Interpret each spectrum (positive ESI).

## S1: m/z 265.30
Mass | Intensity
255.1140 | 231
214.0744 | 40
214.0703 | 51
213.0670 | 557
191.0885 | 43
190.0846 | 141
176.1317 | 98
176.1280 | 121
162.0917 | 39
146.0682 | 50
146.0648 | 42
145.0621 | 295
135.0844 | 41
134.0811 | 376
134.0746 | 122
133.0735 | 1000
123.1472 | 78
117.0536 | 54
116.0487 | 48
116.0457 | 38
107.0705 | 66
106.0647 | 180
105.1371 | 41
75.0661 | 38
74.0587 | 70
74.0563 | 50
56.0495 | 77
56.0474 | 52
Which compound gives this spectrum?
Fragments with one fitting formula: 56.0495 C3H6N+. It comes off at 10.8 min.

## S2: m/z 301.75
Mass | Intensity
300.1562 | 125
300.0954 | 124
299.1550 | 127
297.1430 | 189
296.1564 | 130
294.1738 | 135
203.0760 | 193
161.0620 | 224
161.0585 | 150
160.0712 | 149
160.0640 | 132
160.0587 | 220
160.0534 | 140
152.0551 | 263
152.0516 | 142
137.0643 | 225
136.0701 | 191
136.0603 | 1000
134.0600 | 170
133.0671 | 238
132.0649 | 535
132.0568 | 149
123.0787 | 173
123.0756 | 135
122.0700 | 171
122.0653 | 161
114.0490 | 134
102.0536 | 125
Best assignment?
No annotation. It comes off at 10.7 min.

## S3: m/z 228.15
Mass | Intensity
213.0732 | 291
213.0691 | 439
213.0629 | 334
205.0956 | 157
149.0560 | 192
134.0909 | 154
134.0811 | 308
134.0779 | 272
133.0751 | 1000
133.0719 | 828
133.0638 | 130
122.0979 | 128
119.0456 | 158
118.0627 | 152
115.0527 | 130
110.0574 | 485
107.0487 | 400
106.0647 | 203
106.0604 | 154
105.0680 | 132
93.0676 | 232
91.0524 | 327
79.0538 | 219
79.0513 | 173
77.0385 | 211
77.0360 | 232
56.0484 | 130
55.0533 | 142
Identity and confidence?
Fragments with one fitting formula: 79.0538 C6H7+, 77.0385 C6H5+. It comes off at 10.8 min.

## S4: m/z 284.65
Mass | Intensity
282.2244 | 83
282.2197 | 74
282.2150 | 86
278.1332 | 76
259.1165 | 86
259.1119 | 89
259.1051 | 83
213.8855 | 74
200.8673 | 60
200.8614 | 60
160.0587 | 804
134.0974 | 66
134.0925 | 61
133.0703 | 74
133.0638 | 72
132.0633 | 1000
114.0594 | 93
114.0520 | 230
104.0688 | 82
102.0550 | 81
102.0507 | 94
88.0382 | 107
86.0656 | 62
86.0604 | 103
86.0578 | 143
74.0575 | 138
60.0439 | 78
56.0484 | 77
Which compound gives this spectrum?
Not annotated. It comes off at 10.8 min.

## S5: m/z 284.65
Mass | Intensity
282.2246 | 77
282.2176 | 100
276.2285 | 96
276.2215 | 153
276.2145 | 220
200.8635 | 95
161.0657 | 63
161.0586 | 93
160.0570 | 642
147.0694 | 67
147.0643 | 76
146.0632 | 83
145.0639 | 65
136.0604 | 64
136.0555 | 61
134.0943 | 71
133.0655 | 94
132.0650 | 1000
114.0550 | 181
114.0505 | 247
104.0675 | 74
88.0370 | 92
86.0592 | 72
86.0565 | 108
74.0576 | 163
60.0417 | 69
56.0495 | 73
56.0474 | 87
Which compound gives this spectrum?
Fragments with one fitting formula: 56.0495 C3H6N+. It comes off at 10.8 min.

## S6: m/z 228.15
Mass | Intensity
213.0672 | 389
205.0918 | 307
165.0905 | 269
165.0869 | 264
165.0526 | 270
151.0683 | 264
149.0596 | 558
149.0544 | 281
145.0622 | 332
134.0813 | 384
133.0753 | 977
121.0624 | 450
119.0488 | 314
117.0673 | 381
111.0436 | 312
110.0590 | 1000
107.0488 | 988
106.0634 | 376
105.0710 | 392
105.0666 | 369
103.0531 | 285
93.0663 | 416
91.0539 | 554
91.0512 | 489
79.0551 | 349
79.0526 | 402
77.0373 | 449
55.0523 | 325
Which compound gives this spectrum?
Fragments with one fitting formula: 91.0539 C7H7+. It comes off at 10.8 min.

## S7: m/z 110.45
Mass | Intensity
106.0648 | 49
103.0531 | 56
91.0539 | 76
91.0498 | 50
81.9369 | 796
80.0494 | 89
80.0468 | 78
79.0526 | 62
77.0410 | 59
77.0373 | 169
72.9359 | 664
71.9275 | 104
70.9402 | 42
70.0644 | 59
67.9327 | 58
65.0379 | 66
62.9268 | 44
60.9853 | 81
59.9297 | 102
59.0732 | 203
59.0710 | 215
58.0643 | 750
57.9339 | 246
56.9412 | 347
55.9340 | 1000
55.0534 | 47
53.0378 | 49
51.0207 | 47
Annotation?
Unassigned. It comes off at 10.8 min.

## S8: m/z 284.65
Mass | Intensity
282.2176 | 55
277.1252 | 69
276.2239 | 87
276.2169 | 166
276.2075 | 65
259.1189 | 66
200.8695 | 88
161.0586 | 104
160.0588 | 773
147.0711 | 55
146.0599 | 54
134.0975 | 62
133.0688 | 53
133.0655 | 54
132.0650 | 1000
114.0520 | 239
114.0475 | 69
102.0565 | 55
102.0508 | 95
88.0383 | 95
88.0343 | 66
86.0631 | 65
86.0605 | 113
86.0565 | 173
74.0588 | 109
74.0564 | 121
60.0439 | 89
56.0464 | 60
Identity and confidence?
Unassigned. It comes off at 10.8 min.

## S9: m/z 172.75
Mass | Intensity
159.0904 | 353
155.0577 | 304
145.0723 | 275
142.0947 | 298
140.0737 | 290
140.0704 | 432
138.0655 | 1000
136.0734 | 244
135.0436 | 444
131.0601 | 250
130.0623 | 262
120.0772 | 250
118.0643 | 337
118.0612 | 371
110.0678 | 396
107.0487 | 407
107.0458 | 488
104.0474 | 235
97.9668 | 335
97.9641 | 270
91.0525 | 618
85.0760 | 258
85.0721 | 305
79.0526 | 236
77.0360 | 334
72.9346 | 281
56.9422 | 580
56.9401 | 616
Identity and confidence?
No annotation. It comes off at 10.7 min.

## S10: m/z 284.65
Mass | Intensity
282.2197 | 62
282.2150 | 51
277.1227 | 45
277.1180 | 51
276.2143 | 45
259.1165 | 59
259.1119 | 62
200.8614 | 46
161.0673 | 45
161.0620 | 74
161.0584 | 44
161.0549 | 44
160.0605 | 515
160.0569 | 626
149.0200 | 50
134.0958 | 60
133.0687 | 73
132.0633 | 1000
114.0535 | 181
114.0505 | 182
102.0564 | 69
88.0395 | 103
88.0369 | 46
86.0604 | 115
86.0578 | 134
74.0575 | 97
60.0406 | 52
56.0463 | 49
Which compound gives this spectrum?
No annotation. It comes off at 10.8 min.

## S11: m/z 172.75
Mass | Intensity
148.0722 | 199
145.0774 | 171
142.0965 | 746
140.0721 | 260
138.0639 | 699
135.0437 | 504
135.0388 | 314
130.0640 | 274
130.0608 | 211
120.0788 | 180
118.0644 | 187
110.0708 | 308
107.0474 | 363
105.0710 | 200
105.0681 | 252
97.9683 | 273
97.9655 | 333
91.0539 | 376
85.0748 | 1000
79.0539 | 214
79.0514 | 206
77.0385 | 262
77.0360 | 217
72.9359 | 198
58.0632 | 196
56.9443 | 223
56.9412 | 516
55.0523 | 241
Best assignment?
Not annotated. It comes off at 10.8 min.

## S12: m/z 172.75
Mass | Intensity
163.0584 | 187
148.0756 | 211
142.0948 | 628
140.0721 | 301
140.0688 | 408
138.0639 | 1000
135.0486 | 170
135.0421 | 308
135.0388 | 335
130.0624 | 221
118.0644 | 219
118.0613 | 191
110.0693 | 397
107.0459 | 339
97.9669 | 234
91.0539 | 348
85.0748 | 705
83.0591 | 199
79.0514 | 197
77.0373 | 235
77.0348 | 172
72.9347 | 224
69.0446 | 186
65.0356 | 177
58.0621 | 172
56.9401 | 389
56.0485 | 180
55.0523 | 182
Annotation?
Not annotated. It comes off at 10.8 min.

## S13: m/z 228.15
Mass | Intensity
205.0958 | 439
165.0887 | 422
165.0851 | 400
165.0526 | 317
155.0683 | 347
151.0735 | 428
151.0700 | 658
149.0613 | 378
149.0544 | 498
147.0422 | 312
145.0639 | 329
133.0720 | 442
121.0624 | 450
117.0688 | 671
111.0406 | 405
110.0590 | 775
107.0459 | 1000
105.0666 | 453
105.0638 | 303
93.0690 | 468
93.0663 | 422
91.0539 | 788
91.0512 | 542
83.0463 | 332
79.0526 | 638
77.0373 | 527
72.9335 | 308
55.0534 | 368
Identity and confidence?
Fragments with one fitting formula: 91.0539 C7H7+. It comes off at 10.8 min.

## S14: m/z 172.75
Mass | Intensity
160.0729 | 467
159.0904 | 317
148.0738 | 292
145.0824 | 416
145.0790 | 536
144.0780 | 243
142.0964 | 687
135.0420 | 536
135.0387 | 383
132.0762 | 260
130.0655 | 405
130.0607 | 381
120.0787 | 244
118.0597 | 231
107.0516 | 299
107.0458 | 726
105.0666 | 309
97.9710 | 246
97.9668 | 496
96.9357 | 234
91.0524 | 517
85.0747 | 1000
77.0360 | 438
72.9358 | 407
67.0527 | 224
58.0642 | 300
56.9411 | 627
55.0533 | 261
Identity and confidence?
Unknown. It comes off at 10.8 min.

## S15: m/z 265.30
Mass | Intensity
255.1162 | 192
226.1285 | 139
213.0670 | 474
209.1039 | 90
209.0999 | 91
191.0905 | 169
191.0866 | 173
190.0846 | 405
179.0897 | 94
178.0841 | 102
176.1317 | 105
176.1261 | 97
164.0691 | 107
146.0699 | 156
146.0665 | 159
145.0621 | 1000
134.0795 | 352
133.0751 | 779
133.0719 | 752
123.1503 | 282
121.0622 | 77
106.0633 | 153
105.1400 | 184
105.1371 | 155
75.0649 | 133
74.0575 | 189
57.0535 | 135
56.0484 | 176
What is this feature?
No confident match or formula. It comes off at 10.8 min.

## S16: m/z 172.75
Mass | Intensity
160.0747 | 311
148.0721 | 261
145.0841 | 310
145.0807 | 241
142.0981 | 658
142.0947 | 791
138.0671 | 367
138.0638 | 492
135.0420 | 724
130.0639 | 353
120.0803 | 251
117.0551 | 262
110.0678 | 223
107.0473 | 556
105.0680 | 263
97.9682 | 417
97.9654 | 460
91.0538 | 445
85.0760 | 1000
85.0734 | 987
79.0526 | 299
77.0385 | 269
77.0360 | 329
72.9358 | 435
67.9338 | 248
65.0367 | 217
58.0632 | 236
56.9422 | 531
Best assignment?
Unassigned. It comes off at 10.8 min.

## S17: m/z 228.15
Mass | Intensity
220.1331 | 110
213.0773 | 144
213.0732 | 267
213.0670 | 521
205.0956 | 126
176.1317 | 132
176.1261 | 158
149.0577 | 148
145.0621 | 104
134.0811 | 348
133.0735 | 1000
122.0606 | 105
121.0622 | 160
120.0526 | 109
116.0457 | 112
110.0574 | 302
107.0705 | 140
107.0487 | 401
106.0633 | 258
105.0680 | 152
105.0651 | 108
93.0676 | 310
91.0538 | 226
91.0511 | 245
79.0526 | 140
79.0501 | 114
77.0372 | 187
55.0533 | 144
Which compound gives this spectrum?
Not annotated. It comes off at 10.8 min.

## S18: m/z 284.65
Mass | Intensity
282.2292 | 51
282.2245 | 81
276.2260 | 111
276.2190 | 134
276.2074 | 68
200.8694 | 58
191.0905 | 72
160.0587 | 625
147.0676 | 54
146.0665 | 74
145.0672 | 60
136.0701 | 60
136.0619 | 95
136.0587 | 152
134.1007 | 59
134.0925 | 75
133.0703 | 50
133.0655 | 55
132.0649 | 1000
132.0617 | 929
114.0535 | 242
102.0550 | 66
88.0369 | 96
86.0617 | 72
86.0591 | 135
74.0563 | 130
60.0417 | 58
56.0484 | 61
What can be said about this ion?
No confident match or formula. It comes off at 10.8 min.

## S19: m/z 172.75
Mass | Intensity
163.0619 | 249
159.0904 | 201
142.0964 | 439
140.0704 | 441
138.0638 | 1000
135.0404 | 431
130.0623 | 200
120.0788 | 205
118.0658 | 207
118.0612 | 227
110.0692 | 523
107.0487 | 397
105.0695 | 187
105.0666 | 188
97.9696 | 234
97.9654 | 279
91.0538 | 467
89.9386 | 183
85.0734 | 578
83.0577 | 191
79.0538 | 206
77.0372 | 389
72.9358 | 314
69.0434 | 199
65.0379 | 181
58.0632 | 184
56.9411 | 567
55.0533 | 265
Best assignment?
Unassigned. It comes off at 10.8 min.

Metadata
Species named by the depositors: Water
Material: river water passive sampler extract
Method: in-house method, reversed-phase LC-HRMS
Repository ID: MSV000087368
